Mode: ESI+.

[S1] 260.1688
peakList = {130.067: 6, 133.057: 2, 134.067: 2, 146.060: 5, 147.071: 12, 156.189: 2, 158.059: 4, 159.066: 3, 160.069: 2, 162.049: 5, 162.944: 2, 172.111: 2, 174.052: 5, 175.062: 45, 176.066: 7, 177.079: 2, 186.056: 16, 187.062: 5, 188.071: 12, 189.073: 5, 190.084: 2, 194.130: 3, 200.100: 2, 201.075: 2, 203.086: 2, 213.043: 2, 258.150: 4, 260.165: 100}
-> Tentatively 2-heptyl-3-hydroxy-4(1H)-Quinolone, CCCCCCCc1nc2ccccc2c(O)c1O (C16H21NO2, [M+H]+). tR 4.4 min.

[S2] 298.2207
peakList = {95.086: (3, "C7H11+"), 103.053: (2, "C8H7+"), 118.058: 2, 132.052: 2, 140.011: 2, 145.059: 2, 158.061: 2, 158.974: 2, 159.070: 35, 160.068: 5, 161.073: 2, 162.055: 2, 172.075: (56, "C11H10NO+"), 173.081: 13, 184.076: (7, "C12H10NO+"), 185.078: 2, 186.089: (5, "C12H12NO+"), 194.095: 2, 198.091: (4, "C13H12NO+"), 201.079: 2, 209.089: 3, 211.100: 2, 212.105: (7, "C14H14NO+ loss of C6H14"), 214.115: 2, 225.157: 3, 226.124: (2, "C15H16NO+ loss of C5H12"), 296.196: 16, 298.217: (100, "C20H28NO+ (precursor)")}
-> [M+H]+ of C20H27NO; a weak lead is CCCCCCCCC=CCc1cc(=O)c2ccccc2[nH]1 or something close to it. Class: Quinolines and derivatives. Estimated probability 0.50. tR 4.4 min.
Possible structures for C20H27NO [M+H]+ (probability): CCCCCCCCC=CCc1cc(=O)c2ccccc2[nH]1 (0.50); 2-[(E)-dec-1-enyl]-1-methylquinolin-4-one, CCCCCCCCC=Cc1cc(=O)c2ccccc2n1C (0.06); 2-octyl-1-prop-1-enylquinolin-4-one, CC=Cn1c(CCCCCCCC)cc(=O)c2ccccc21 (0.04); something else (0.40)

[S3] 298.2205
peakList = {130.067: (2, "C9H8N+"), 132.045: (2, "C8H6NO+"), 145.048: 2, 158.059: (2, "C10H8NO+"), 159.069: 41, 160.073: 11, 168.087: 2, 172.077: (41, "C11H10NO+"), 173.083: 10, 176.072: 2, 177.071: 2, 183.070: 3, 184.077: (7, "C12H10NO+"), 185.084: 5, 186.097: 3, 187.110: (2, "C13H15O+"), 197.084: 4, 198.085: 5, 202.116: 2, 211.101: 3, 212.103: 5, 216.097: 3, 240.136: (2, "C16H18NO+ loss of C4H10"), 250.925: 2, 256.183: 2, 280.208: (2, "C20H26N+ loss of H2O"), 296.197: 15, 298.218: (100, "C20H28NO+ (precursor)")}
-> [M+H]+ of C20H27NO; a weak lead is CCCCCCCCC=CCc1cc(=O)c2ccccc2[nH]1 or something close to it. Class: Quinolines and derivatives. Estimated probability 0.63. tR 4.5 min.
Possible structures for C20H27NO [M+H]+ (probability): CCCCCCCCC=CCc1cc(=O)c2ccccc2[nH]1 (0.49); 2-[(E)-dec-1-enyl]-1-methylquinolin-4-one, CCCCCCCCC=Cc1cc(=O)c2ccccc2n1C (0.06); 2-octyl-1-prop-1-enylquinolin-4-one, CC=Cn1c(CCCCCCCC)cc(=O)c2ccccc21 (0.04); something else (0.41)

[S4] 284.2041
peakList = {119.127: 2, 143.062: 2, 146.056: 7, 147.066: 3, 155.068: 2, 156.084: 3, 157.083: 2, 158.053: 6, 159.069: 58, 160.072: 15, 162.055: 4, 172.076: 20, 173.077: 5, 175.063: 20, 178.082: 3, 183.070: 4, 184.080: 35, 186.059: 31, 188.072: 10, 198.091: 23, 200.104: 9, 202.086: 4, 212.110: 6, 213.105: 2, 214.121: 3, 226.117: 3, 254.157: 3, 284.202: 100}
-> Likely formula C19H25NO ([M+H]+, ion C19H26NO+). tR 4.5 min.

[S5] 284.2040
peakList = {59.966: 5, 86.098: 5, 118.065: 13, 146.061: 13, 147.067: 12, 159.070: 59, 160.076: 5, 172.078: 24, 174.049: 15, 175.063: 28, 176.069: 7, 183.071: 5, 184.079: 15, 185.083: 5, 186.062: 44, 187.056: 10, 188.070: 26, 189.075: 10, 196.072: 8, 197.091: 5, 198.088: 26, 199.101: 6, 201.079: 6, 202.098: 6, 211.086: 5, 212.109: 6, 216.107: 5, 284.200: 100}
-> Ion formula C19H26NO+; adduct and structure open. A better scan would help confirm this. Some main peaks are unassigned, so the spectrum may be mixed. tR 4.5 min.

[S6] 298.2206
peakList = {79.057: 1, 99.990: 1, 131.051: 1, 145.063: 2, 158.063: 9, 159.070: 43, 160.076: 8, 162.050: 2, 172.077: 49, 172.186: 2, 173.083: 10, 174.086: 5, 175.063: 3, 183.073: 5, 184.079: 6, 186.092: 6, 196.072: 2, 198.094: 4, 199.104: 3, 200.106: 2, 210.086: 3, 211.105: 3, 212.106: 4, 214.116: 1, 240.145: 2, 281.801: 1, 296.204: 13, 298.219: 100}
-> [M+H]+ of C20H27NO; a weak lead is CCCCCCCCC=CCc1cc(=O)c2ccccc2[nH]1 or something close to it. tR 4.5 min.

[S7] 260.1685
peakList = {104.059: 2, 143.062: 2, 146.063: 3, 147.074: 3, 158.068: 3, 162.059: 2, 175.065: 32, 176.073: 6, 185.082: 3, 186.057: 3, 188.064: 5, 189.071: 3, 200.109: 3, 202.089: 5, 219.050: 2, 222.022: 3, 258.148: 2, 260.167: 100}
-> Probably not a sample metabolite as such: calcium adduct ion, CaC15H26N+. A better scan would help confirm this. Estimated probability 0.70. tR 4.5 min.

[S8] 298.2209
peakList = {130.063: 2, 145.056: 2, 146.059: 2, 156.083: 1, 158.059: (2, "C10H8NO+"), 159.069: 39, 160.071: 7, 161.079: 1, 162.053: 3, 168.087: 1, 172.077: (47, "C11H10NO+"), 173.082: 9, 182.094: 1, 183.069: 3, 184.079: 4, 185.084: 4, 186.093: (3, "C12H12NO+"), 189.075: 1, 198.092: (4, "C13H12NO+"), 199.103: 1, 210.092: 4, 211.104: 2, 212.106: 1, 224.103: 1, 228.142: 1, 257.204: 1, 296.202: 13, 298.218: (100, "C20H28NO+ (precursor)")}
-> [M+H]+ of C20H27NO; a weak lead is CCCCCCCCC=CCc1cc(=O)c2ccccc2[nH]1 or something close to it. Class: Quinolines and derivatives. Estimated probability 0.51. tR 4.5 min.
Possible structures for C20H27NO [M+H]+ (probability): CCCCCCCCC=CCc1cc(=O)c2ccccc2[nH]1 (0.51); 2-[(E)-dec-1-enyl]-1-methylquinolin-4-one, CCCCCCCCC=Cc1cc(=O)c2ccccc2n1C (0.06); 2-octyl-1-prop-1-enylquinolin-4-one, CC=Cn1c(CCCCCCCC)cc(=O)c2ccccc21 (0.04); something else (0.39)

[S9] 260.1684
peakList = {93.059: 5, 130.067: 3, 133.058: 4, 146.064: 11, 147.069: 15, 162.059: 4, 172.077: 3, 174.056: (3, "C10H8NO2+ loss of C6H14"), 175.063: 69, 176.071: (9, "C10H10NO2+ loss of C6H12"), 186.056: 9, 187.065: 4, 188.071: (10, "C11H10NO2+ loss of C5H12"), 200.073: 5, 260.165: (100, "C16H22NO2+ (precursor)")}
-> Likely formula C16H21NO2 ([M+H]+, ion C16H22NO2+). Estimated probability 0.76. tR 4.5 min.
Possible structures for C16H21NO2 [M+H]+ (probability): 2-heptyl-3-hydroxy-4(1H)-Quinolone, CCCCCCCc1nc2ccccc2c(O)c1O (0.25); something else (0.75)

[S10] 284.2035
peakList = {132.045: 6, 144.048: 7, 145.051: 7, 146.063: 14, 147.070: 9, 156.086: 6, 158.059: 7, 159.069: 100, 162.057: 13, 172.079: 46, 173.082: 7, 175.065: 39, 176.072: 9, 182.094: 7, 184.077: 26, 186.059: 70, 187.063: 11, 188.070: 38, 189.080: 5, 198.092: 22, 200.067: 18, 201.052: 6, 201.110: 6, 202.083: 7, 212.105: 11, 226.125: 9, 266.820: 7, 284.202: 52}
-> Ion formula C19H26NO+; adduct and structure open. Some main peaks are unassigned, so the spectrum may be mixed. tR 4.5 min.

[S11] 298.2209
peakList = {130.069: 1, 144.048: 1, 145.056: 1, 158.061: (3, "C10H8NO+"), 159.069: 48, 160.076: (8, "C10H10NO+"), 172.076: (55, "C11H10NO+"), 173.083: 8, 175.061: 1, 177.040: 1, 182.094: 1, 183.067: 1, 184.078: 4, 185.082: 3, 186.085: 3, 196.074: 1, 197.091: 1, 198.093: (2, "C13H12NO+"), 199.101: 2, 200.110: 2, 210.088: 1, 211.100: 1, 212.107: 1, 224.110: 1, 228.139: 1, 242.148: 1, 296.202: 12, 298.218: (100, "C20H28NO+ (precursor)")}
-> [M+H]+ of C20H27NO; a weak lead is CCCCCCCCC=CCc1cc(=O)c2ccccc2[nH]1 or something close to it. Estimated probability 0.52. tR 4.6 min.
Possible structures for C20H27NO [M+H]+ (probability): CCCCCCCCC=CCc1cc(=O)c2ccccc2[nH]1 (0.52); 2-[(E)-dec-1-enyl]-1-methylquinolin-4-one, CCCCCCCCC=Cc1cc(=O)c2ccccc2n1C (0.06); 2-octyl-1-prop-1-enylquinolin-4-one, CC=Cn1c(CCCCCCCC)cc(=O)c2ccccc21 (0.04); something else (0.38)

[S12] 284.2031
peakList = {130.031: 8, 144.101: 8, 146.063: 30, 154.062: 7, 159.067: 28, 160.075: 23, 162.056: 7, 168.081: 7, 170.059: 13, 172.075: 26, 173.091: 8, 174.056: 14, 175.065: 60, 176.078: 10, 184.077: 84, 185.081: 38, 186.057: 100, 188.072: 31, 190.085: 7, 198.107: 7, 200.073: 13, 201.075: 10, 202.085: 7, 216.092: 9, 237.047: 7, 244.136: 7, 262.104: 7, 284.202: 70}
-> Probably not a sample metabolite as such: calcium adduct ion, CaC13H30N3O+. Estimated probability 0.91. tR 4.6 min.

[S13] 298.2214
peakList = {145.053: 2, 146.061: 1, 147.068: 1, 158.063: 2, 159.068: 50, 160.073: 7, 172.077: (43, "C11H10NO+"), 173.083: 14, 174.081: 1, 177.040: 1, 182.098: 1, 183.071: 2, 184.077: (7, "C12H10NO+"), 185.084: 3, 186.089: 5, 196.073: 2, 197.079: 1, 198.090: (4, "C13H12NO+"), 199.100: 2, 200.107: (5, "C13H14NO+ loss of C7H14"), 210.093: 4, 211.101: 1, 212.106: 2, 214.128: 1, 225.111: 1, 269.242: 1, 296.201: 15, 298.219: (100, "C20H28NO+ (precursor)")}
-> [M+H]+ of C20H27NO; a weak lead is CCCCCCCCC=CCc1cc(=O)c2ccccc2[nH]1 or something close to it. Estimated probability 0.52. tR 4.6 min.
Possible structures for C20H27NO [M+H]+ (probability): CCCCCCCCC=CCc1cc(=O)c2ccccc2[nH]1 (0.52); 2-[(E)-dec-1-enyl]-1-methylquinolin-4-one, CCCCCCCCC=Cc1cc(=O)c2ccccc2n1C (0.06); 2-octyl-1-prop-1-enylquinolin-4-one, CC=Cn1c(CCCCCCCC)cc(=O)c2ccccc21 (0.04); something else (0.38)

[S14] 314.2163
peakList = {130.065: (4, "C9H8N+"), 146.052: 5, 158.061: (14, "C10H8NO+"), 159.071: 69, 160.074: 12, 162.055: (18, "C9H8NO2+"), 172.076: (39, "C11H10NO+"), 173.083: 9, 174.059: 7, 175.064: 16, 176.071: (7, "C10H10NO2+"), 184.078: 25, 185.077: 5, 186.090: (11, "C12H12NO+"), 188.071: (17, "C11H10NO2+"), 196.074: 4, 198.092: (15, "C13H12NO+"), 200.104: 7, 202.089: 6, 203.098: 4, 210.091: 5, 212.110: 8, 216.105: 12, 244.166: 4, 272.210: 4, 296.202: (12, "C20H26NO+ loss of H2O"), 312.203: 4, 314.213: (100, "C20H28NO2+ (precursor)")}
-> Likely formula C20H27NO2 ([M+H]+, ion C20H28NO2+). Estimated probability 0.74. tR 4.6 min.

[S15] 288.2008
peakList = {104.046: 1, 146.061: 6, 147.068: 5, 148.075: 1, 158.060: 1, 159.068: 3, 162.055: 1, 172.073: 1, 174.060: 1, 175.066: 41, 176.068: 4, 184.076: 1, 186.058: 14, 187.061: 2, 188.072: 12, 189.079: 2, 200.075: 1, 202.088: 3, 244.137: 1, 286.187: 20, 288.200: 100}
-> Probably not a sample metabolite as such: magnesium adduct ion, MgC14H29N2ONa+. Estimated probability 0.58. tR 4.7 min.

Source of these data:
Sample origin: Pseudomonas aeruginosa
Mass spectrometer: microTOF LC
Run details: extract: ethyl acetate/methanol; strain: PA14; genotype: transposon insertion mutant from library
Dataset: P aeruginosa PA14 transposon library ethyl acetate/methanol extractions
